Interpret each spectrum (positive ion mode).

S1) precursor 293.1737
81.0706 | 9 [C6H9+]; 90.9774 | 15; 93.0706 | 8 [C7H9+]; 95.0866 | 16; 101.0597 | 61 [C5H9O2+]; 107.0864 | 7 [C8H11+]; 109.0658 | 6; 109.1021 | 6 [C8H13+]; 123.0816 | 6; 123.1180 | 6; 127.0768 | 5; 133.1023 | 6; 145.1024 | 5; 147.1187 | 5; 149.0971 | 6 [C10H13O+]; 161.0979 | 6; 171.1180 | 5; 173.1354 | 6; 189.1308 | 5; 191.1452 | 5; 193.1405 | 7; 201.1293 | 7; 202.1108 | 5; 217.1261 | 5; 231.1408 | 14; 249.1496 | 7 [C15H21O3+]; 275.1667 | 6; 293.1765 | 100 [C17H25O4+ (precursor)]
What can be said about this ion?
Composition C17H25O4+; not identified further. This scan alone may not settle the call. Confidence 0.95. It comes off at 3.1 min.

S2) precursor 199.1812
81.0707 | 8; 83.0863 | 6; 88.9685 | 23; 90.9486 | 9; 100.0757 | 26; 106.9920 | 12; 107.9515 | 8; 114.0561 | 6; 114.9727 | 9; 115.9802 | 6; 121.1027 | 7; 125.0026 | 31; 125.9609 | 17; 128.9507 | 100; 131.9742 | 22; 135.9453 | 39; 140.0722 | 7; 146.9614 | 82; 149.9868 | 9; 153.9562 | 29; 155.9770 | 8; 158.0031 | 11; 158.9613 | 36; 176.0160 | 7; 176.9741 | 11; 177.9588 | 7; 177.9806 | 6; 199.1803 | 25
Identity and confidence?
Tentative composition C11H23N2O+. This spectrum alone may not be enough to confirm it. Some main peaks are unassigned, so the spectrum may be mixed. It comes off at 3.1 min.

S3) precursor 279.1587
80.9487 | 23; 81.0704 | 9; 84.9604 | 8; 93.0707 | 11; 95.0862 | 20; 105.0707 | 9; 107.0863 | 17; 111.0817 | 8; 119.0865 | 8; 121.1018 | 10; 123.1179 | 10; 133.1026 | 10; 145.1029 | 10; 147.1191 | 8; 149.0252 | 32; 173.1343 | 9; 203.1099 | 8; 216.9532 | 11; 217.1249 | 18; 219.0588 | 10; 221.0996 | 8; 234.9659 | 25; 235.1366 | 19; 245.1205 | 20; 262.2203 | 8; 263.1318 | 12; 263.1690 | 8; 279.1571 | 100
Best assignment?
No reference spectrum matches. No formula scored well. Low-mass fragments fit 121.1018 C9H13+, 107.0863 C8H11+, 105.0707 C8H9+, 95.0862 C7H11+, 93.0707 C7H9+, 81.0704 C6H9+. It comes off at 3.1 min.

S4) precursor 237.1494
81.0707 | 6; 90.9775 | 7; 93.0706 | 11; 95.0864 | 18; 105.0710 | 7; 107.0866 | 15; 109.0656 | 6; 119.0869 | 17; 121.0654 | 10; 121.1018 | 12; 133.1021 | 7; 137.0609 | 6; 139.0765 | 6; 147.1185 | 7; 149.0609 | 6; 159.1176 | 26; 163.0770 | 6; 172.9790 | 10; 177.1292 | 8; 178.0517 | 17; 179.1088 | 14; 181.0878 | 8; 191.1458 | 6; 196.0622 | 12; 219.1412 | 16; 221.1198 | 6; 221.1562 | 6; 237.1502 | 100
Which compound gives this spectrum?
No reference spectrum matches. No formula scored well. Losses from the precursor: C4H8 to 181.0878, C2H4O2 to 177.1292. Low-mass fragments fit 159.1176 C12H15+, 121.1018 C9H13+, 121.0654 C8H9O+, 109.0656 C7H9O+, 93.0706 C7H9+. It comes off at 3.1 min.

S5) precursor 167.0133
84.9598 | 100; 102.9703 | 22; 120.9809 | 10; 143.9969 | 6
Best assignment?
Likely inorganic or metal-containing ion. Confidence 0.80. It comes off at 3.1 min.

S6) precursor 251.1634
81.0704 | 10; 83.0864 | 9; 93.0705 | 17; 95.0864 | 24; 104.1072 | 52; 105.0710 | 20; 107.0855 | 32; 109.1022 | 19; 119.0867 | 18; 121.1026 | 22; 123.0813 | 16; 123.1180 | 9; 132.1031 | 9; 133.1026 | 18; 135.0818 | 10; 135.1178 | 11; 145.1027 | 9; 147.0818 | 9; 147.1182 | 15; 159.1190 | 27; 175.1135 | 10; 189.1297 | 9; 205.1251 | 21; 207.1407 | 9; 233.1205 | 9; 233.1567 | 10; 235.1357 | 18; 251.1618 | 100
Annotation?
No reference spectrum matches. No formula scored well. Low-mass fragments fit 107.0855 C8H11+, 104.1072 C5H14NO+, 93.0705 C7H9+, 81.0704 C6H9+. It comes off at 3.1 min.

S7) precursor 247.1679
124.0870 | 100 [C6H10N3+]; 125.0919 | 5; 229.0859 | 9
What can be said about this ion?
Tentative composition C12H19N6+. This scan alone may not settle the call. Confidence 0.87. It comes off at 3.1 min.

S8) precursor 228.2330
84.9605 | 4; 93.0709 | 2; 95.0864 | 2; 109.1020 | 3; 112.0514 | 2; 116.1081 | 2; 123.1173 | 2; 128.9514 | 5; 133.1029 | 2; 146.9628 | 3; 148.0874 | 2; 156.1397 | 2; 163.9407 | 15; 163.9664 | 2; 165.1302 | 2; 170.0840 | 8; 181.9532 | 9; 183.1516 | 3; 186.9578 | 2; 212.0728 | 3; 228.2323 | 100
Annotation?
Likely inorganic or metal-containing ion. Confidence 0.80. It comes off at 3.1 min.

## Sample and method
Organism: Zea mays with Bacillus subtilis
Acquired on: Q-Exactive
Preparation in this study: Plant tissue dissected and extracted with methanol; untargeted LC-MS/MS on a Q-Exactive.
Material: corn plant tissue
Extract: methanol
Treatment: Bacillus subtilis inoculation
Study: Corn-Bacillus Interaction V
Repository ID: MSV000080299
